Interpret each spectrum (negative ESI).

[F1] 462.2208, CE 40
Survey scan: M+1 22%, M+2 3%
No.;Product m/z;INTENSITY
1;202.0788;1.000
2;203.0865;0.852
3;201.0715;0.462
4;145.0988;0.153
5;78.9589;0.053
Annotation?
Low-mass fragments fit 145.0988 C6H13N2O2-. Candidate ion formulas, none certain: C20H37N3O5PS-, score 0.28. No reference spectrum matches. Retention 6.0 min.

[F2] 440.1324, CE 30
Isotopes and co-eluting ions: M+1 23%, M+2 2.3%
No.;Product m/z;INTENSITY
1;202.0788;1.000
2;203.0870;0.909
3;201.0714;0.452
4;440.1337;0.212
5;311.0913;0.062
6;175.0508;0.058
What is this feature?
No formula scored well. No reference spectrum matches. Retention 6.0 min.

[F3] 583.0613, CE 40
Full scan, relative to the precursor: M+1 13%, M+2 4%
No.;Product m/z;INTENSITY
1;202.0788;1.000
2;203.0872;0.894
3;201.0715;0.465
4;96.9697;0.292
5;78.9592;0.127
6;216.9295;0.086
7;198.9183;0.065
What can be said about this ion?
Candidate ion formulas, none certain: C12H29N2O18P2S-, score 0.68. Under C12H29N2O18P2S-: peaks explained: 216.9295 C2HO10S-, 96.9697 H2O4P-, 78.9592 O3P-. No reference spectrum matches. Retention 6.0 min.

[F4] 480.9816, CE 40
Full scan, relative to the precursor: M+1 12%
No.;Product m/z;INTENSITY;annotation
1;202.0788;1.000;
2;158.9255;0.794;
3;203.0870;0.792;
4;78.9591;0.413;O3P-
5;201.0710;0.389;
6;480.9830;0.131;C10H16N2O14P3- precursor
7;383.0036;0.130;
8;256.9624;0.085;C5H7O8P2-
9;264.9258;0.073;
10;401.0163;0.061;C10H15N2O11P2- loss of HPO3
11;176.9357;0.054;
12;232.9528;0.052;
Identity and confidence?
Tentatively TTP, Cc1cn(C2CC(O)C(COP(=O)(O)OP(=O)(O)OP(=O)(O)O)O2)c(=O)[nH]c1=O (C10H17N2O14P3, [M-H]-). Likely class: Pyrimidine nucleotides. Retention 6.0 min.
Candidates for C10H17N2O14P3 [M-H]-, with the chance of each: 0.52 TTP, Cc1cn(C2CC(O)C(COP(=O)(O)OP(=O)(O)OP(=O)(O)O)O2)c(=O)[nH]c1=O; 0.05 COc1ccn(C2CC(O)C(COP(=O)(O)OP(=O)(O)OP(=O)(O)O)O2)c(=O)n1; 0.04 Cn1cc(C2CC(O)C(COP(=O)(O)OP(=O)(O)OP(=O)(O)O)O2)c(=O)[nH]c1=O; 0.03 O=c1nc(O)c(CO)cn1C1CCC(COP(=O)(O)OP(=O)(O)OP(=O)(O)O)O1 (in silico); 0.36 something else

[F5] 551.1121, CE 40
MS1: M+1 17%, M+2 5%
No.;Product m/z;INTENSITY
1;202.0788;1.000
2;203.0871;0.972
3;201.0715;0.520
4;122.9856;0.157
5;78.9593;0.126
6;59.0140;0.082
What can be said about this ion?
Low-mass fragments fit 59.0140 C2H3O2-. Candidate ion formulas, none certain: C28H24O10P-, score 0.11. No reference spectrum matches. Retention 6.1 min.

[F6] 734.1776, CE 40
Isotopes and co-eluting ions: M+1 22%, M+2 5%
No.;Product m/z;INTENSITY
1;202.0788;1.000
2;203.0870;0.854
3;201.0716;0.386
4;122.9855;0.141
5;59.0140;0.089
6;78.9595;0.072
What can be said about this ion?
Low-mass fragments fit 59.0140 C2H3O2-. No formula scored well. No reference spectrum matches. Retention 6.1 min.

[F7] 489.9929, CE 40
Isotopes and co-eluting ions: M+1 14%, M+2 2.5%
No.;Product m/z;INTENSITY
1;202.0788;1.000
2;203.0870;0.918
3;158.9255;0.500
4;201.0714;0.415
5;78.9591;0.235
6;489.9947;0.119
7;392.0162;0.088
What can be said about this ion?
Ion formula C10H15N5O12P3-; adduct and structure open. Retention 6.1 min.

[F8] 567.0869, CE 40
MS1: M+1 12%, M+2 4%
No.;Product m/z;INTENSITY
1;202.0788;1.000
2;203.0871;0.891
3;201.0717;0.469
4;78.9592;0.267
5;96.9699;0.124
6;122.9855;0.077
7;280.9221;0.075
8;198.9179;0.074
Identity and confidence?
Candidate ion formulas, none certain: C19H24N2O16P-, score 0.32. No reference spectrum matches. Retention 6.1 min.

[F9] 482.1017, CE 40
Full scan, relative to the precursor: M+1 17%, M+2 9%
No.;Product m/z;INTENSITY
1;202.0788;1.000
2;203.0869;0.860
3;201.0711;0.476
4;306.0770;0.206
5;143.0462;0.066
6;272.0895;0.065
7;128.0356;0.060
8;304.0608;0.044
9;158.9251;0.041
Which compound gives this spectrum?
Low-mass fragments fit 143.0462 C5H7N2O3-, 128.0356 C5H6NO3-. No formula scored well. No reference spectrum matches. Retention 6.1 min.

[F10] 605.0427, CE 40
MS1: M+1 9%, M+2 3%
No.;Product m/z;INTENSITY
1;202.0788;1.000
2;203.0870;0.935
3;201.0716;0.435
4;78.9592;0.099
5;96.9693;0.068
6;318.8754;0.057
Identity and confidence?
Candidate ion formulas, none certain: C17H23N2O18P2-, score 0.39. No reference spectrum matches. Retention 6.1 min.

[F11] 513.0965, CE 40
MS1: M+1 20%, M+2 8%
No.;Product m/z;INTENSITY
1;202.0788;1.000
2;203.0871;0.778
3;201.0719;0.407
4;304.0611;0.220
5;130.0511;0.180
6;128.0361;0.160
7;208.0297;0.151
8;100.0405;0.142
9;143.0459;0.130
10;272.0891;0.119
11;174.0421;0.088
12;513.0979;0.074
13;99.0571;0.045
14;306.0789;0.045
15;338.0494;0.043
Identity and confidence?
Reads as copper adduct ion (CuC18H30N2O9S-). Retention 6.1 min.

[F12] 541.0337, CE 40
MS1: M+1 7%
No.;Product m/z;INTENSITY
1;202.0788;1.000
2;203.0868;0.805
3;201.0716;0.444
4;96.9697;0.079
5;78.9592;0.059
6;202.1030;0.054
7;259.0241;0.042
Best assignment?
Candidate ion formulas, none certain: C30H18ClO4S2-, score 0.09. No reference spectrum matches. Retention 6.1 min.

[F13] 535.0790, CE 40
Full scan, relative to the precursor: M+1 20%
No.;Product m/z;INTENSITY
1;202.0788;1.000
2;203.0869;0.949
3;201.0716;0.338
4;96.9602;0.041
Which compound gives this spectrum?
Candidate ion formulas, none certain: C16H23O20-, score 0.90. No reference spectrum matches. Retention 6.1 min.

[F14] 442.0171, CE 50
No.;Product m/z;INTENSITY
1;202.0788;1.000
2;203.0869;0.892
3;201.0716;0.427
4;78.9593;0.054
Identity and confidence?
Reads as copper adduct ion (CuC14H19O12-). Retention 6.2 min.

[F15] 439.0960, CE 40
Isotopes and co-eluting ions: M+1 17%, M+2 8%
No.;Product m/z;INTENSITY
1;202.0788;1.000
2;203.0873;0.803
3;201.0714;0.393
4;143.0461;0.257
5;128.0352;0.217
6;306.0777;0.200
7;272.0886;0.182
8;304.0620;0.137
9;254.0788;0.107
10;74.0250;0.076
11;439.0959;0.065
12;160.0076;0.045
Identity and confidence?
Low-mass fragments fit 143.0461 C5H7N2O3-, 128.0352 C5H6NO3-, 74.0250 C2H4NO2-. No formula scored well. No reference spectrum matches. Retention 6.2 min.

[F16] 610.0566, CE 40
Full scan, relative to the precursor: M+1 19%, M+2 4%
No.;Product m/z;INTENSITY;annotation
1;202.0788;1.000;
2;203.0874;0.748;
3;78.9593;0.390;O3P-
4;201.0715;0.389;
5;463.9994;0.359;C10H13N5NaO11P2-
6;610.0641;0.117;C16H23N5NaO15P2- precursor
7;312.9511;0.097;
8;211.0020;0.083;
9;150.0425;0.080;C5H4N5O-
10;180.9083;0.050;
What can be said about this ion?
Tentatively Adp-glucose, Nc1ncnc2c1ncn2C1OC(COP(=O)(O)OP(=O)(O)OC2OC(CO)C(O)C(O)C2O)C(O)C1O or a related isomer (C16H25N5O15P2, [M+Na-2H]-). Another ion of the same compound would help confirm this. Retention 6.2 min.

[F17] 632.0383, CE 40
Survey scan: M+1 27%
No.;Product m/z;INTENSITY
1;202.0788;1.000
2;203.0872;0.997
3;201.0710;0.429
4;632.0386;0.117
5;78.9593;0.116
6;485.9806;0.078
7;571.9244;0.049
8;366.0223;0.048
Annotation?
Candidate ion formulas, none certain: C14H24N3O21P2-, score 0.67. Top candidate: [M-H]- of C14H25N3O21P2. Under C14H24N3O21P2-: main product ions: 485.9806 C8H14N3O17P2-, 78.9593 O3P-. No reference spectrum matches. Retention 6.2 min.

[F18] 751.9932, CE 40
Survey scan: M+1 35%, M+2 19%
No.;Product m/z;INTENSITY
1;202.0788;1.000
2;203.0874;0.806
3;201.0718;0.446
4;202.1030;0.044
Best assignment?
Likely multiply charged ion. Another ion of the same compound would help confirm this. Retention 6.2 min.

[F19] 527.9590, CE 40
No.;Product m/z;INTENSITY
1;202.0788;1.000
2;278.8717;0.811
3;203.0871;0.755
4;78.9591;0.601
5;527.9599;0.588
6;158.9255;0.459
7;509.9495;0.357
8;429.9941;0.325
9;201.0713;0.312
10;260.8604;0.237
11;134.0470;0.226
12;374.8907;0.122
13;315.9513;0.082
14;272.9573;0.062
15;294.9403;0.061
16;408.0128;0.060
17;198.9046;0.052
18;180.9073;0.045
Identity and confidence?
Likely inorganic or metal-containing ion. Retention 6.2 min.

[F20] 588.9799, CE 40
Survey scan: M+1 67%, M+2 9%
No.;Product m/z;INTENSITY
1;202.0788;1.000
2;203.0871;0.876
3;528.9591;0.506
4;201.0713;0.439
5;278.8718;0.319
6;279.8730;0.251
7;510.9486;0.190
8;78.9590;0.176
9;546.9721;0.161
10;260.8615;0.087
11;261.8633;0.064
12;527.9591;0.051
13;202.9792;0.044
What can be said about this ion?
Likely inorganic or metal-containing ion. Retention 6.2 min.

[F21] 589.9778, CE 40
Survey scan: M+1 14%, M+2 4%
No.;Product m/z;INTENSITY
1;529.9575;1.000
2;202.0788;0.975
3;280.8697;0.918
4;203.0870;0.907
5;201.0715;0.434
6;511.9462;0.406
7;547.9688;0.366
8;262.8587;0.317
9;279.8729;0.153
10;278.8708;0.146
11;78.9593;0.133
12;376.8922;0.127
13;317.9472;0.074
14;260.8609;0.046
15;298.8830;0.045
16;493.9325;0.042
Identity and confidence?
Likely inorganic or metal-containing ion. Retention 6.2 min.

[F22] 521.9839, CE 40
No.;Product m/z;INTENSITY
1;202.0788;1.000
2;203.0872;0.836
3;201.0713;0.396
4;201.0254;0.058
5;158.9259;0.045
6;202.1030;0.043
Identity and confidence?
Ion formula C10H15N5O14P3-; adduct and structure open. Retention 6.2 min.

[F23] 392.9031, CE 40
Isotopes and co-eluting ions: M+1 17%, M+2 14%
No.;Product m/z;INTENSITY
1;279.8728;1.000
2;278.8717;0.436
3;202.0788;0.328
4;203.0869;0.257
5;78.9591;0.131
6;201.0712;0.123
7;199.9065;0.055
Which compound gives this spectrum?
Likely inorganic or metal-containing ion. Retention 6.2 min.

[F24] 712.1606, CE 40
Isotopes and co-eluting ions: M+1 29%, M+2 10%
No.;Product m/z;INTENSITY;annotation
1;202.0788;1.000;
2;203.0873;0.933;
3;421.0658;0.924;C12H21O14S-
4;96.9602;0.451;HO4S-
5;201.0715;0.432;
6;138.9707;0.168;C2H3O5S-
7;668.1763;0.107;
8;361.0453;0.103;C10H17O12S-
9;78.9591;0.098;
10;201.0254;0.082;C4H9O9-
11;278.8733;0.081;
12;279.8746;0.047;
13;420.9937;0.045;C10H13O16S-
14;219.0810;0.043;C16H11O-
15;560.9844;0.040;
16;542.9775;0.040;C12H15O22S-
Annotation?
Ion formula probably C23H38NO22S-. Retention 6.2 min.
Candidates for C23H39NO22S [M-H]-, with the chance of each: 0.32 N-acetylneuraminlactose sulfate, CC(=O)NC1C(O)CC(OC2C(O)C(COS(=O)(=O)O)OC(OC3C(CO)OC(O)C(O)C3O)C2O)(C(=O)O)OC1C(O)C(O)CO; 0.09 CC(=O)NC1C(O)CC(OC2C(O)C(COS(=O)(=O)O)OC(OCC3OC(O)C(O)C(O)C3O)C2O)(C(=O)O)OC1C(O)C(O)CO; 0.59 something else

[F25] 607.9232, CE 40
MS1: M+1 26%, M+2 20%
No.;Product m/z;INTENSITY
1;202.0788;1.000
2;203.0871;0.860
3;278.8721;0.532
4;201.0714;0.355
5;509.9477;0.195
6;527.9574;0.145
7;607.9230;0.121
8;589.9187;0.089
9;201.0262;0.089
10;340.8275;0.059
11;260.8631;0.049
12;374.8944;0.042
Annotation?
Precursor loses HPO3 to 527.9574, H3PO4 to 509.9477. No formula scored well. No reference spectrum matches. Retention 6.2 min.

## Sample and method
MS platform: Thermo Orbitrap Exploris 120
Sample metadata: run type: pooled QC; material: Tumor cells; chromatography: HILIC; Atlantis Premier BEH Z-HILIC Column (2.1 × 100 mm, 1.7 μm)
Data set: Metabolic Flux Analysis of Glycolysis and the Pentose Phosphate Pathway Using U-¹³C-Glucose Stable Isotope Tracing in Wild-type and sgTIGAR HT-29 Cl.16E Cells
